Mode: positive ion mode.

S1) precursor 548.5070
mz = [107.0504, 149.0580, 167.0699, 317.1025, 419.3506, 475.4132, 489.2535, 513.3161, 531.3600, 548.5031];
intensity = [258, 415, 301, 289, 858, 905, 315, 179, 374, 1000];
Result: Small ions: 107.0504 C7H7O+. Elutes at 748 s.

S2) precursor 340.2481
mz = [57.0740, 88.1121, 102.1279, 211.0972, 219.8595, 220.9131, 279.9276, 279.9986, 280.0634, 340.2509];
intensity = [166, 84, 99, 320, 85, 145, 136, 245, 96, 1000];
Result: Best ion formula, uncertain: C19H34NO4+. Elutes at 779 s.

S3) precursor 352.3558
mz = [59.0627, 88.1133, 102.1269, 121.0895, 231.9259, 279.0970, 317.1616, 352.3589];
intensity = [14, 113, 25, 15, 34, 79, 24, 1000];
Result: Small ions: 102.1269 C6H16N+, 88.1133 C5H14N+. Elutes at 795 s.

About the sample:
Study design: Study of how chronic exercise training and an acute exercise session affect metabolic risk factors and adipose tissue in overweight adults. Adipose tissue was sampled before and one hour after a 1 h exercise session. Pooled plasma, lipid standards and experiment pools serve as controls.
Method: QTOF positive mode
Run type: standard
Material: lipid standards
Title: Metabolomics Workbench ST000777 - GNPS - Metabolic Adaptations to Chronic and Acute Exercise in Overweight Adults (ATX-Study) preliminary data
